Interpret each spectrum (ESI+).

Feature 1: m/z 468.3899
main peaks [10-100%]: [89.060; 133.086; 283.175 [C12H27O7+]; 177.112]
other peaks [0-10%]: [284.179; 134.089; 195.123 [C8H19O5+]; 90.063; 239.149; 87.044]
C24H54NO7+; most likely C24H50O7 as [M+NH4]+. No structure assigned. (p = 0.89). Retention 357 s.
Chance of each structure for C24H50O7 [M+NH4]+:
  Hexaethylene glycol monododecyl ether, CCCCCCCCCCCCOCCOCCOCCOCCOCCOCCO, p=0.15
  CCCCCCCCCCC(C)OCCOCCOCCOCCOCCOCCO (in silico), p=0.05
  CCCCCCCC(CCCC)OCCOCCOCCOCCOCCOCCO, p=0.04
  not listed, p=0.76

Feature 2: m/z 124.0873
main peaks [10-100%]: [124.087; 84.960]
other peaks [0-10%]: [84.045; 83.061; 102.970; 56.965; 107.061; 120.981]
Ion formula probably C6H10N3+. This spectrum alone may not be enough to confirm it. Retention 355 s.

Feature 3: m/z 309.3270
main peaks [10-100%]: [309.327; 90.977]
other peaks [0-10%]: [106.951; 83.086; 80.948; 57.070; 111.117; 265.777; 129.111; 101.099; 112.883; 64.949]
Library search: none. No formula scored well. By mass alone: 111.117 C8H15+, 83.086 C6H11+, 57.070 C4H9+. Retention 346 s.

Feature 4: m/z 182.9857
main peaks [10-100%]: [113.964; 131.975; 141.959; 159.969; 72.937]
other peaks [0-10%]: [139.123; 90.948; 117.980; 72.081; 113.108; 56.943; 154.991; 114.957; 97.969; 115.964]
Reads as inorganic or metal-containing ion. (p = 0.80). Retention 348 s.

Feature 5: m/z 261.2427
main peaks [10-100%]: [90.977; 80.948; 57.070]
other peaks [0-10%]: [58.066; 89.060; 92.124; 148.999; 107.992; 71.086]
Ion formula probably C15H33O3+. This scan alone may not settle the call. Much of the strong signal is not assigned to this ion. Retention 347 s.

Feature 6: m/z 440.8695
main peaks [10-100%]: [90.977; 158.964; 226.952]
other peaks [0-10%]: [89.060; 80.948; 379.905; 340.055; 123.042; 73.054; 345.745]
Reads as inorganic or metal-containing ion. (p = 0.80). Retention 350 s.

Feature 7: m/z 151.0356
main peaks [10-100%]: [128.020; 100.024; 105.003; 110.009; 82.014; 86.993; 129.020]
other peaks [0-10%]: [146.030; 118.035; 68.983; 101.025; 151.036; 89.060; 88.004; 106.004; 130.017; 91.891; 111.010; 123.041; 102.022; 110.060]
Reads as magnesium adduct ion (MgC5H7N2O2+). (p = 0.79). Retention 353 s.

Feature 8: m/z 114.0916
main peaks [10-100%]: [72.081 [C4H10N+]; 114.092 [C6H12NO+ (precursor)]; 74.097; 71.029; 70.066 [C4H8N+]; 69.045; 58.066 [C3H8N+]]
other peaks [0-10%]: [96.081 [C6H10N+]; 55.055 [C4H7+]; 67.030; 73.076; 72.028; 72.937; 98.097; 73.040; 79.055; 86.060; 69.043]
C6H12NO+; most likely C6H11NO as [M+H]+. No structure assigned. (p = 0.86). Retention 351 s.
Chance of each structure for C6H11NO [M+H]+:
  3-iminohexan-2-one, CCCC(=N)C(C)=O, p=0.08
  2-Acetylpyrrolidine, CC(=O)C1CCCN1, p=0.05
  5-iminohexan-2-one, CC(=N)CCC(C)=O, p=0.03
  not listed, p=0.84

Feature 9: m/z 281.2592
main peaks [10-100%]: [281.259 [C17H33N2O+ (precursor)]; 82.945; 238.253 [C16H32N+]; 57.070 [C4H9+]; 69.070 [C5H9+]; 225.102; 83.086 [C6H11+]; 71.086 [C5H11+]; 197.165 [C11H21N2O+]; 90.977; 240.269; 81.070 [C6H9+]; 97.101 [C7H13+]; 116.053]
other peaks [0-10%]: [60.045 [C2H6NO+]; 80.948; 123.117 [C9H15+]; 139.084; 188.845; 55.055 [C4H7+]; 206.057; 116.944; 145.914; 73.040 [C2H5N2O+]; 95.086 [C7H11+]; 180.778; 171.921; 51.920; 50.067]
C17H33N2O+; most likely C17H32N2O as [M+H]+. No structure assigned. This scan alone may not settle the call. (p = 0.75). Retention 347 s.

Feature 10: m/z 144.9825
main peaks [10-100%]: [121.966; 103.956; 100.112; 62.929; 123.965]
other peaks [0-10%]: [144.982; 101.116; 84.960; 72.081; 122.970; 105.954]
Reads as inorganic or metal-containing ion. (p = 0.80). Retention 352 s.

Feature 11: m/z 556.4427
main peaks [10-100%]: [89.060 [C4H9O2+]; 133.086 [C6H13O3+]; 177.112 [C8H17O4+]; 371.228 [C16H35O9+]]
other peaks [0-10%]: [134.090; 87.044; 59.050; 372.230; 90.063; 90.977; 327.202; 221.139; 283.176]
Likely Octaethylene glycol monododecyl ether, CCCCCCCCCCCCOCCOCCOCCOCCOCCOCCOCCOCCO or a close isomer (C28H58O9, [M+NH4]+). Class: Organooxygen compounds. (p = 0.73). Retention 355 s.
Chance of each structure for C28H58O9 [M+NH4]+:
  Octaethylene glycol monododecyl ether, CCCCCCCCCCCCOCCOCCOCCOCCOCCOCCOCCOCCO, p=0.73
  not listed, p=0.27

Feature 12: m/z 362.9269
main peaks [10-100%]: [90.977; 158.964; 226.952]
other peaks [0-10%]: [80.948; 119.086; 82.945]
Reads as inorganic or metal-containing ion. (p = 0.80). Retention 356 s.

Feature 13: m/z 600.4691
main peaks [10-100%]: [89.060 [C4H9O2+]; 133.086 [C6H13O3+]; 177.112 [C8H17O4+]]
other peaks [0-10%]: [415.254 [C18H39O10+]; 59.050 [C3H7O+]; 87.044 [C4H7O2+]; 134.090; 90.063; 131.071; 416.257; 221.139]
Likely Polidocanol, CCCCCCCCCCCCOCCOCCOCCOCCOCCOCCOCCOCCOCCO or a close isomer (C30H62O10, [M+NH4]+). (p = 0.84). Retention 354 s.
Chance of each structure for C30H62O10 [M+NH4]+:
  Polidocanol, CCCCCCCCCCCCOCCOCCOCCOCCOCCOCCOCCOCCOCCO, p=0.84
  not listed, p=0.16

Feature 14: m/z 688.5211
main peaks [10-100%]: [89.060 [C4H9O2+]; 133.086 [C6H13O3+]; 177.113 [C8H17O4+]; 87.044 [C4H7O2+]]
other peaks [0-10%]: [131.071 [C6H11O3+]; 134.090; 566.688; 332.120; 64.978; 90.976; 396.035; 371.089; 217.937; 259.753; 90.063; 117.092; 100.928; 155.976; 62.905; 123.872]
C34H74NO12+; most likely C34H70O12 as [M+NH4]+. No structure assigned. (p = 0.85). Retention 350 s.
Chance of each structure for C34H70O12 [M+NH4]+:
  CCCCCCCCCCCCOCCOCCOCCOCCOCCOCCOCCOCCOCCOCCOCCO, p=0.36
  CCCCCCCCCCC(C)OCCOCCOCCOCCOCCOCCOCCOCCOCCOCCOCCO (in silico), p=0.04
  not listed, p=0.60

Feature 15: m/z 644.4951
main peaks [10-100%]: [89.060 [C4H9O2+]; 133.086 [C6H13O3+]; 177.113 [C8H17O4+]]
other peaks [0-10%]: [90.977; 90.063; 87.044 [C4H7O2+]; 134.090; 459.281 [C20H43O11+]; 158.964; 226.951; 59.050; 131.071; 509.132; 124.876; 453.737; 403.313; 104.139; 405.481; 126.912; 114.861]
C32H70NO11+; most likely C32H66O11 as [M+NH4]+. No structure assigned. (p = 0.87). Retention 352 s.
Chance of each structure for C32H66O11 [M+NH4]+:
  CCCCCCCCCCCCOCCOCCOCCOCCOCCOCCOCCOCCOCCOCCO, p=0.37
  CC(C)CC(C)CC(CC(C)C)OCCOCCOCCOCCOCCOCCOCCOCCOCCOCCO, p=0.06
  CCCCCCCCCCC(C)OCCOCCOCCOCCOCCOCCOCCOCCOCCOCCO (in silico), p=0.04
  not listed, p=0.53

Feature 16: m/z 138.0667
main peaks [10-100%]: [111.056 [C5H7N2O+]; 138.067 [C6H8N3O+ (precursor)]; 113.964; 70.029 [C3H4NO+]; 72.937; 97.040 [C4H5N2O+]]
other peaks [0-10%]: [116.972; 98.096; 131.975; 111.092; 69.045 [C3H5N2+]; 56.965; 56.943; 112.059; 74.097; 111.969; 97.076; 90.948; 121.040; 55.935]
Ion formula probably C6H8N3O+. This spectrum alone may not be enough to confirm it. (p = 0.84). Retention 356 s.

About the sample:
Organism: Homo sapiens
Instrument: Q Exactive
Study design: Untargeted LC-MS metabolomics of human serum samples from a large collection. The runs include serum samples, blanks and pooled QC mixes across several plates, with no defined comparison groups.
Material: serum
Dataset: U19 T1000 Serum Untargeted Metabolomics
Repository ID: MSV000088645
